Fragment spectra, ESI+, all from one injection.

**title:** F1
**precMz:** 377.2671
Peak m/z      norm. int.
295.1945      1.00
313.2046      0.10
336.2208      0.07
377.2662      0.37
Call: Composition C21H38NaO4+; not identified further. This ion alone may not settle the call. Much of the strong signal is not assigned to this ion. Elutes at 2.2 min.

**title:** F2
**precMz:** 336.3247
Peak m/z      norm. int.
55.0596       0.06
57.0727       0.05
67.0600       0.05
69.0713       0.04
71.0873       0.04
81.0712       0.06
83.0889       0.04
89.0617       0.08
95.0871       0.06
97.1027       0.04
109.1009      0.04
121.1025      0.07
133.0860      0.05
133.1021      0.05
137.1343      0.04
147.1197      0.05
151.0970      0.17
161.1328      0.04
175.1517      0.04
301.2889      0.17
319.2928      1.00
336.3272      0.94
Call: Composition C22H42NO+; not identified further. This scan alone may not settle the call. Much of the strong signal is not assigned to this ion. Elutes at 2.0 min.

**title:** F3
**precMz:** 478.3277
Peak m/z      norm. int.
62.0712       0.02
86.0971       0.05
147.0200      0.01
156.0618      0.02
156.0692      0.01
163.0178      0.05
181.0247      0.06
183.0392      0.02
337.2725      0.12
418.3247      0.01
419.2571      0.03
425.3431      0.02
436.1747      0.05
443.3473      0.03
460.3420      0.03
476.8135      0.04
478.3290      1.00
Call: Tentatively the lipid LPC 16:0 (C24H50NO7P, [M+H-H2O]+). Elutes at 1.6 min.

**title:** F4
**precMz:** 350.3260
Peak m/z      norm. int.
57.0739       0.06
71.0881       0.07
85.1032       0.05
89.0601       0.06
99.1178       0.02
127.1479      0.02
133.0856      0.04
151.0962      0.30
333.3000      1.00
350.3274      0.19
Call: [M+NH4]+ of C19H40O4; a weak lead is 2-[2-(2-tridecoxyethoxy)ethoxy]ethanol, CCCCCCCCCCCCCOCCOCCOCCO or something close to it. Elutes at 1.8 min.
Candidates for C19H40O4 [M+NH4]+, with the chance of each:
  2-[2-(2-tridecoxyethoxy)ethoxy]ethanol, CCCCCCCCCCCCCOCCOCCOCCO: 0.35
  2-[2-[2-(11-methyldodecoxy)ethoxy]ethoxy]ethanol, CC(C)CCCCCCCCCCOCCOCCOCCO: 0.05
  something else: 0.60
Peak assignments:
  151.0962 C6H15O4+ loss of C13H29N
  333.3000 C19H41O4+ loss of NH3
  350.3274 C19H44NO4+ precursor

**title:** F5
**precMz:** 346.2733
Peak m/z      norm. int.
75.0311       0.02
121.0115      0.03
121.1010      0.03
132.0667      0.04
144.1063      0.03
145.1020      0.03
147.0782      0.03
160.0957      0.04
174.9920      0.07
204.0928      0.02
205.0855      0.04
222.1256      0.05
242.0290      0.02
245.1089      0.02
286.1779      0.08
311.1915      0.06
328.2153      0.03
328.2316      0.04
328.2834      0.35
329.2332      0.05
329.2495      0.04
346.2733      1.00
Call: Tentative composition C22H36NO2+. Elutes at 1.7 min.

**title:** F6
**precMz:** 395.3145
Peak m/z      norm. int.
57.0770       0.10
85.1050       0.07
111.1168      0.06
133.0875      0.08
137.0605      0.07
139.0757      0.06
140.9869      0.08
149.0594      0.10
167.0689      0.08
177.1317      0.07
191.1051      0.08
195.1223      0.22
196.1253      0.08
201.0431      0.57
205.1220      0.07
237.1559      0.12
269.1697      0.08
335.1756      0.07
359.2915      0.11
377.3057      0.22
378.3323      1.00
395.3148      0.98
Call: Tentative composition C24H43O4+. This scan alone may not settle the call. Elutes at 1.9 min.

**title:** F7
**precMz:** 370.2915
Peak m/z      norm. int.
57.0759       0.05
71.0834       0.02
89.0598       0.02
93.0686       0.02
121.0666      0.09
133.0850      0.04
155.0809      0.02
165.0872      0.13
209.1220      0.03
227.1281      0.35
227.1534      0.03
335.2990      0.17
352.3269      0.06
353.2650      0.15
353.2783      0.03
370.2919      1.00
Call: Precursor loses NH3 to 353.2650. Fragments with one fitting formula: 89.0598 C4H9O2+. Elutes at 1.6 min.

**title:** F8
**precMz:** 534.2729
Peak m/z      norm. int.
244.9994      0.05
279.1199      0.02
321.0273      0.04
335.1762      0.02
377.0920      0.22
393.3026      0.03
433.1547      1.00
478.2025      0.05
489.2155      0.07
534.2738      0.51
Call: Candidate ion formulas, none certain: C29H41KN3O4+, score 0.55; C25H44NO9S+, score 0.14. If right, neutral C29H41N3O4, [M+K]+. Under C29H41KN3O4+: fragment formulas: 489.2155 C27H34KN2O4+, 433.1547 C23H26KN2O4+, 377.0920 C19H18KN2O4+, 321.0273 C15H10KN2O4+. Elutes at 2.2 min.

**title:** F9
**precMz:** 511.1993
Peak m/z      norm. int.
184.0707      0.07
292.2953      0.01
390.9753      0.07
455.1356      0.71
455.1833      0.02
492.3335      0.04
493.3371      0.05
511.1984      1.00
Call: Tentative composition C23H38NaO7P2+. This ion alone may not settle the call. Elutes at 2.2 min.
Peak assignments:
  455.1356 C19H30NaO7P2+ loss of C4H8
  511.1984 C23H38NaO7P2+ precursor

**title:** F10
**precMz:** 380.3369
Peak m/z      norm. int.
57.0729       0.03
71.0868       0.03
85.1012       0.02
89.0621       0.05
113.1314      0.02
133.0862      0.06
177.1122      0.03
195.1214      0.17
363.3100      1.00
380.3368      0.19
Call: [M+NH4]+ of C20H42O5; probably 3,6,9,12-Tetraoxatetracosan-1-ol, CCCCCCCCCCCCOCCOCCOCCOCCO or a near isomer. Class: Organooxygen compounds. This scan alone may not settle the call. Elutes at 1.6 min.
Candidates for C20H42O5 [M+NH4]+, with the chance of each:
  3,6,9,12-Tetraoxatetracosan-1-ol, CCCCCCCCCCCCOCCOCCOCCOCCO: 0.75
  something else: 0.25
Peak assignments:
  363.3100 C20H43O5+ loss of NH3
  380.3368 C20H46NO5+ precursor

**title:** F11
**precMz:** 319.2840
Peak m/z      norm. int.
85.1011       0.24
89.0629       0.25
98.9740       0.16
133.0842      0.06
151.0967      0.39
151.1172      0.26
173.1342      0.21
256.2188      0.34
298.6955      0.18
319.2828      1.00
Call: [M+H]+ of C18H38O4; a weak lead is Triethylene Glycol Monododecyl Ether, CCCCCCCCCCCCOCCOCCOCCO or something close to it. Elutes at 1.6 min.

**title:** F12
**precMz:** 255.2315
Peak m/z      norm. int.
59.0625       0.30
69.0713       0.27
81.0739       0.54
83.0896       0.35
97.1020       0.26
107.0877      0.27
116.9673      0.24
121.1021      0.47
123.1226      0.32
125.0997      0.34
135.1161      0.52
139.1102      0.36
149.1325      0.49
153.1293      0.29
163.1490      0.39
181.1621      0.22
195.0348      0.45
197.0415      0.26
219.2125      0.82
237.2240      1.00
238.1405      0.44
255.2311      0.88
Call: Composition C16H31O2+; not identified further. Elutes at 2.2 min.

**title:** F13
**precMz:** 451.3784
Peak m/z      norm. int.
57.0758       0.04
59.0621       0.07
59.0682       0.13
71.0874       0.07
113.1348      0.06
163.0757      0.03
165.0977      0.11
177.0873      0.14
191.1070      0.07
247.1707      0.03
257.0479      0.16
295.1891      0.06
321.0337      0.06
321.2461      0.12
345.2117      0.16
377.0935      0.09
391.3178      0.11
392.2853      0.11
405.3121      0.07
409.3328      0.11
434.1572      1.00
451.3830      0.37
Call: Tentative composition C28H51O4+. This scan alone may not settle the call. Much of the strong signal is not assigned to this ion. Elutes at 2.2 min.

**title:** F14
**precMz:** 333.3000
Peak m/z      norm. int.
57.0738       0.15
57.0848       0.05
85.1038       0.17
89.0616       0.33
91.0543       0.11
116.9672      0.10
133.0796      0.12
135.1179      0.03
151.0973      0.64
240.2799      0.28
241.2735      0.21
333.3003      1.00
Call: [M+H]+ of C19H40O4; a weak lead is 2-[2-(2-tridecoxyethoxy)ethoxy]ethanol, CCCCCCCCCCCCCOCCOCCOCCO or something close to it. Elutes at 1.9 min.

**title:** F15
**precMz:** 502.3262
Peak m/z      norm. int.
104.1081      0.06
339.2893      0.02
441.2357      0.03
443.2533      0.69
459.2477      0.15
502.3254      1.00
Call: Likely the lipid LPC O-16:1 (C24H50NO6P, [M+Na]+). Elutes at 1.9 min.
Peak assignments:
  443.2533 C21H41NaO6P+ loss of C3H9N
  502.3254 C24H50NNaO6P+ precursor

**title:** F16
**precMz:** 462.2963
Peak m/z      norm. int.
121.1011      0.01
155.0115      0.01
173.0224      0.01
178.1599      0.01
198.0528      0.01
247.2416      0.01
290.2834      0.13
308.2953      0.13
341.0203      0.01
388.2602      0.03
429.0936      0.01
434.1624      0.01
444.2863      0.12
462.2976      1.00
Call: Tentatively the lipid LPE O-18:3 (C23H44NO6P, [M+H]+). This spectrum alone may not be enough to confirm it. Elutes at 1.7 min.
Peak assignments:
  121.1011 C9H13+
  178.1599 C12H20N+
  198.0528 C5H13NO5P+
  247.2416 C18H31+
  290.2834 C20H36N+ loss of C3H9O6P
  308.2953 C20H38NO+ loss of C3H7O5P
  388.2602 C20H39NO4P+ loss of C3H6O2
  444.2863 C23H43NO5P+ loss of H2O
  462.2976 C23H45NO6P+ precursor

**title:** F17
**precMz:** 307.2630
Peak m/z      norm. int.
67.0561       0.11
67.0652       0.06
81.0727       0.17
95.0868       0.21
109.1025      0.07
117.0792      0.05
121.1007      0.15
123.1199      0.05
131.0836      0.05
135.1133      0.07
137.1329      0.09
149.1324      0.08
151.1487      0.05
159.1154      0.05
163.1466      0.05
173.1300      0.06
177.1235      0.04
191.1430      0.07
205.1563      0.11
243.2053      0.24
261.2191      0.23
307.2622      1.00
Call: Composition C20H35O2+; not identified further. This scan alone may not settle the call. Elutes at 2.2 min.

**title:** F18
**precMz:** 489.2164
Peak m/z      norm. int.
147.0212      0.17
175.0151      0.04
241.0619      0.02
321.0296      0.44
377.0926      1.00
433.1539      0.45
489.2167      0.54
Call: Tentative composition C23H39O7P2+. This ion alone may not settle the call. Elutes at 2.1 min.
Peak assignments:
  147.0212 C5H8O3P+
  321.0296 C11H15O7P2+ loss of C12H24
  377.0926 C15H23O7P2+ loss of C8H16
  433.1539 C19H31O7P2+ loss of C4H8
  489.2167 C23H39O7P2+ precursor

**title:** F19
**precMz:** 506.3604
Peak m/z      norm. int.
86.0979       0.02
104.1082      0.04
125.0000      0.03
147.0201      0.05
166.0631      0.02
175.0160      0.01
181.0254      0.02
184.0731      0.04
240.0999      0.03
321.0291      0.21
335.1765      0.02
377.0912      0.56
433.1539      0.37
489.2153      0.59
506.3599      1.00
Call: Tentative composition C26H53NO6P+. Much of the strong signal is not assigned to this ion. Elutes at 2.1 min.

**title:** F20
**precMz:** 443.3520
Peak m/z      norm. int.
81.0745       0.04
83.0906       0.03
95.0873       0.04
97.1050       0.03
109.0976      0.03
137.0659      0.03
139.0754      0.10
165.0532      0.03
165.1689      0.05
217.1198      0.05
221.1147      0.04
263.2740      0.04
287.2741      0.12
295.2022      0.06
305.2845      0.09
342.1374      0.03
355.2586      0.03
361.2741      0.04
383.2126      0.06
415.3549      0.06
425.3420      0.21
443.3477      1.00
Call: Candidate ion formulas, none certain: C29H47O3+, score 0.93. Under C29H47O3+: fragment formulas: 425.3420 C29H45O2+, 415.3549 C28H47O2+, 361.2741 C23H37O3+, 305.2845 C21H37O+, 287.2741 C21H35+, 263.2740 C19H35+, 139.0754 C8H11O2+. Precursor loses H2O to 425.3420. Elutes at 2.3 min.

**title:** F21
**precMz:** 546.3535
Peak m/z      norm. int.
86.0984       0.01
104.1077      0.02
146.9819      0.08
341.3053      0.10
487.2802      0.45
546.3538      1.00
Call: Likely the lipid LPC 18:0 (C26H54NO7P, [M+Na]+). Elutes at 2.3 min.
Peak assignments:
  104.1077 C5H14NO+
  146.9819 C2H5NaO4P+
  341.3053 C21H41O3+
  487.2802 C23H45NaO7P+ loss of C3H9N
  546.3538 C26H54NNaO7P+ precursor

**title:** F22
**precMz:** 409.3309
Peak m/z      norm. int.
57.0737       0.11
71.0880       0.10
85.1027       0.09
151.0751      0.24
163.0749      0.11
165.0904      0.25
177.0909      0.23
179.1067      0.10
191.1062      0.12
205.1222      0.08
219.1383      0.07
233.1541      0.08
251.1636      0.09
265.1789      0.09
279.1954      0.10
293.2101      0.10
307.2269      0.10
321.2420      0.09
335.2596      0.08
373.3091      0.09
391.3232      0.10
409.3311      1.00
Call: Tentative composition C25H45O4+. This scan alone may not settle the call. Elutes at 1.9 min.
Peak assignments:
  151.0751 C9H11O2+
  163.0749 C10H11O2+
  165.0904 C10H13O2+
  177.0909 C11H13O2+
  179.1067 C11H15O2+
  191.1062 C12H15O2+
  205.1222 C13H17O2+
  219.1383 C14H19O2+ loss of C11H26O2
  251.1636 C15H23O3+ loss of C10H22O
  265.1789 C16H25O3+ loss of C9H20O
  279.1954 C17H27O3+ loss of C8H18O
  293.2101 C18H29O3+ loss of C7H16O
  307.2269 C19H31O3+ loss of C6H14O
  321.2420 C20H33O3+ loss of C5H12O
  335.2596 C21H35O3+ loss of C4H10O
  373.3091 C25H41O2+ loss of 2 H2O
  391.3232 C25H43O3+ loss of H2O
  409.3311 C25H45O4+ precursor

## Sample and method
Study organism: Homo sapiens/Rattus norvegicus
Method: QTOF positive mode
Dataset: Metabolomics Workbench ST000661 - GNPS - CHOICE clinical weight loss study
